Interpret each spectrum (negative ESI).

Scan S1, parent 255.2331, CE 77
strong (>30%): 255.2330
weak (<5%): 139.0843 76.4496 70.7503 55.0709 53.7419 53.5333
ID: Ion formula C16H31O2-; adduct and structure open. This scan alone may not settle the call. Elutes at 355 s.

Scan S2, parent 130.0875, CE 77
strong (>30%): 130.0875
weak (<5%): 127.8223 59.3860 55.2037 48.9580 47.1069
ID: Ion formula C6H12NO2-; adduct and structure open. This scan alone may not settle the call. Elutes at 355 s.

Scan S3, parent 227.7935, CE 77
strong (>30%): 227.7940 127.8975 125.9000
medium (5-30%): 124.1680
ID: Likely inorganic or metal-containing ion. This scan alone may not settle the call. Elutes at 356 s.

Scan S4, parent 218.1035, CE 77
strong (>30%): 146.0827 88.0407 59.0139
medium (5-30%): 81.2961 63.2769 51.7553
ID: Likely pantothenic acid, CC(C)(CO)C(O)C(=O)NCCC(=O)O (C9H17NO5, [M-H]-). Elutes at 356 s.
Annotated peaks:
59.0139 = C2H3O2- acetate or sugar cross-ring ion
88.0407 = C3H6NO2- (loss of C6H10O3)
146.0827 = C6H12NO3- (*NC(=O)C(O)C(C)(C)CO)
Chance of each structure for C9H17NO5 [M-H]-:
pantothenic acid, CC(C)(CO)C(O)C(=O)NCCC(=O)O, p=89%
other, p=11%

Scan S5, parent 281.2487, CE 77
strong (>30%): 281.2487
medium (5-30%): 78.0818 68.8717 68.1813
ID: Ion formula C18H33O2-; adduct and structure open. This scan alone may not settle the call. Elutes at 357 s.

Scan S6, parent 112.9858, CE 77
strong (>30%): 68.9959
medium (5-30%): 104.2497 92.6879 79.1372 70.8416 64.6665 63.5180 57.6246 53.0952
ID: Likely Trifluoroacetic acid, O=C(O)C(F)(F)F (C2HF3O2, [M-H]-). This scan alone may not settle the call. Elutes at 357 s.
Annotated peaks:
68.9959 = CF3- (loss of CO2)
Chance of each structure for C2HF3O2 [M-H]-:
Trifluoroacetic acid, O=C(O)C(F)(F)F, p=77%
other, p=23%

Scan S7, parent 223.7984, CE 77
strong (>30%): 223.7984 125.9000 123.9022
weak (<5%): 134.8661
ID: Likely inorganic or metal-containing ion. This scan alone may not settle the call. Elutes at 357 s.

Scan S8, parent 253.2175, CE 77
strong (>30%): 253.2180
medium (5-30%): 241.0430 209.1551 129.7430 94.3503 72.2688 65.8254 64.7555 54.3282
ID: Ion formula C16H29O2-; adduct and structure open. This scan alone may not settle the call. Elutes at 357 s.

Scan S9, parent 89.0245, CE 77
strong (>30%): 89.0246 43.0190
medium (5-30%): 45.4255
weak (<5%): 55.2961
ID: Ion formula C3H5O3-; adduct and structure open. This scan alone may not settle the call. Elutes at 358 s.
Annotated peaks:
43.0190 = C2H3O- (loss of CH2O2)
89.0246 = precursor

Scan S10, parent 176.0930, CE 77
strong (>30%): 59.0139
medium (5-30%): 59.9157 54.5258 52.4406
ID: Ion formula C7H14NO4-; adduct and structure open. Elutes at 358 s.
Annotated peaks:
59.0139 = C2H3O2- (loss of C5H11NO2)

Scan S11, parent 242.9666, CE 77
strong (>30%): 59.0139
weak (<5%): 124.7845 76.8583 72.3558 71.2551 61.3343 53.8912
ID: Likely formula C9H9BrO3 ([M-H]-, ion C9H8BrO3-). This scan alone may not settle the call. Elutes at 359 s.
Annotated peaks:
59.0139 = C2H3O2- (loss of C7H5BrO)
Chance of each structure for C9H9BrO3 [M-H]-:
(3-bromo-4-hydroxyphenyl)methyl acetate, CC(=O)OCc1ccc(O)c(Br)c1, p=15%
(3-bromo-2-hydroxyphenyl)methyl acetate, CC(=O)OCc1cccc(Br)c1O, p=3%
other, p=82%

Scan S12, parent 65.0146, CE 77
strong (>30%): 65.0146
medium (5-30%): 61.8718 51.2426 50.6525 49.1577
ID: Ion formula probably C3HN2-. This scan alone may not settle the call. Elutes at 359 s.

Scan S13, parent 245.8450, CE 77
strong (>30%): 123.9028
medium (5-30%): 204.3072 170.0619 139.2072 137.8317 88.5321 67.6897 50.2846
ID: Likely inorganic or metal-containing ion. This scan alone may not settle the call. Elutes at 359 s.

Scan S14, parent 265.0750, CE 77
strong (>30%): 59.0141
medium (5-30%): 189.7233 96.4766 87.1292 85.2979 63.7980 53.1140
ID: Ion formula C10H17O6S-; adduct and structure open. This scan alone may not settle the call. Much of the strong signal is not assigned to this ion. Elutes at 359 s.

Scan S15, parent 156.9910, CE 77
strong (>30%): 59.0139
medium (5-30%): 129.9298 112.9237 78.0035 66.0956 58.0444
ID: Losses from the precursor: H3PO4 to 59.0139. No formula scored well. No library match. Elutes at 359 s.

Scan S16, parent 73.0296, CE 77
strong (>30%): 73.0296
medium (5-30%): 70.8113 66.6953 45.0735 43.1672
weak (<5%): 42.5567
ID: Ion formula C3H5O2-; adduct and structure open. This scan alone may not settle the call. Elutes at 359 s.

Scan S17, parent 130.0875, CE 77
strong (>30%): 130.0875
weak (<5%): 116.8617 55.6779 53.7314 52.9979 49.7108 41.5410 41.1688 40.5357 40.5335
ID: Ion formula C6H12NO2-; adduct and structure open. This scan alone may not settle the call. Elutes at 359 s.

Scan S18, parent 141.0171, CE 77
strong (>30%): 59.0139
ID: Ion formula probably C4H6NaO4-. Another ion of the same compound would help confirm this. Elutes at 360 s.
Annotated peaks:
59.0139 = C2H3O2- (loss of C2H3NaO2)

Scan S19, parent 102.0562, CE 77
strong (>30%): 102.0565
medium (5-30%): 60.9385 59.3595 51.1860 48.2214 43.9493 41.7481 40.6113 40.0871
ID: Ion formula probably C4H8NO2-. This scan alone may not settle the call. Much of the strong signal is not assigned to this ion. Elutes at 360 s.

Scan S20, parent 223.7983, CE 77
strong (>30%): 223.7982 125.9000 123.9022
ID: Likely inorganic or metal-containing ion. This scan alone may not settle the call. Elutes at 360 s.

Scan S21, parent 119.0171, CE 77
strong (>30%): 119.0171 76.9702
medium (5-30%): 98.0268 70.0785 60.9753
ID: Likely formula C4H8O2S ([M-H]-, ion C4H7O2S-). Elutes at 360 s.
Annotated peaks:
60.9753 = CHOS- (loss of C3H6O)
76.9702 = CHO2S- (loss of C3H6)
119.0171 = precursor
Chance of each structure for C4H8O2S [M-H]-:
Allyl methyl sulfone, C=CCS(C)(=O)=O, p=14%
other, p=86%

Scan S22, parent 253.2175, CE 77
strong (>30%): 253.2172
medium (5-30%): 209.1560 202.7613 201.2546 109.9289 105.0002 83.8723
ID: Ion formula C16H29O2-; adduct and structure open. This scan alone may not settle the call. Elutes at 361 s.

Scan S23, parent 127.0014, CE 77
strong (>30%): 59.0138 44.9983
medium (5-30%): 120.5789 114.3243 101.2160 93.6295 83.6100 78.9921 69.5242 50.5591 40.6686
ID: Probably not a sample metabolite as such: salt cluster ion, C3H4O4Na-. This scan alone may not settle the call. Elutes at 361 s.

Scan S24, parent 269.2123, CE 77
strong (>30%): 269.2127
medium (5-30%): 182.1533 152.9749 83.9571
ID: Ion formula C16H29O3-; adduct and structure open. This scan alone may not settle the call. The spectrum may be mixed. Elutes at 361 s.

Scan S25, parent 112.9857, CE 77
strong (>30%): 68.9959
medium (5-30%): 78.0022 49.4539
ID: Likely formula C2HF3O2 ([M-H]-, ion C2F3O2-). This scan alone may not settle the call. Elutes at 361 s.
Annotated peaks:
68.9959 = CF3- (loss of CO2)
Chance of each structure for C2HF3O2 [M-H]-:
Trifluoroacetic acid, O=C(O)C(F)(F)F, p=48%
2,2-difluoro-2-hydroxyacetyl fluoride, O=C(F)C(O)(F)F, p=11%
3,3,4-trifluorodioxetane, FC1OOC1(F)F, p=4%
other, p=37%

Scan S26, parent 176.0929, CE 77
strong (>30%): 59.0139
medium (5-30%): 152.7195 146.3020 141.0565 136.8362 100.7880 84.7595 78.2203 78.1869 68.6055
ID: Ion formula C7H14NO4-; adduct and structure open. Elutes at 361 s.
Annotated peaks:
59.0139 = C2H3O2- (loss of C5H11NO2)
141.0565 = C7H9O3- (loss of H2O + NH3)

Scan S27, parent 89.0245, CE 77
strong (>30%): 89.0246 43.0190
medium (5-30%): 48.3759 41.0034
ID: Ion formula C3H5O3-; adduct and structure open. Elutes at 362 s.
Annotated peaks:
41.0034 = C2HO- (loss of CH4O2)
43.0190 = C2H3O- (loss of CH2O2)
89.0246 = precursor

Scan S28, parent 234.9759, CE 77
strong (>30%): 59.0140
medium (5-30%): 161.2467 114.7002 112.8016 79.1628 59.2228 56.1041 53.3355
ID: Likely inorganic or metal-containing ion. This scan alone may not settle the call. Elutes at 362 s.

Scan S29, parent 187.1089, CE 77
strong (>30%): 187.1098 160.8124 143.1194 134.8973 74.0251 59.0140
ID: Likely formula C8H16N2O3 ([M-H]-, ion C8H15N2O3-). Likely class: Carboxylic acids and derivatives. Elutes at 362 s.
Annotated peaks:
59.0140 = C2H3O2- (loss of C6H12N2O)
74.0251 = C2H4NO2- (loss of C6H11NO)
143.1194 = C7H15N2O- (loss of CO2)
187.1098 = precursor
Chance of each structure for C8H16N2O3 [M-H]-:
CN(C)CCCC(=O)NCC(=O)O (in silico), p=10%
isoleucylglycine, CCC(C)C(N)C(=O)NCC(=O)O, p=7%
other, p=83%

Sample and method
Instrument: Thermo Orbitrap Exploris 240
Sample: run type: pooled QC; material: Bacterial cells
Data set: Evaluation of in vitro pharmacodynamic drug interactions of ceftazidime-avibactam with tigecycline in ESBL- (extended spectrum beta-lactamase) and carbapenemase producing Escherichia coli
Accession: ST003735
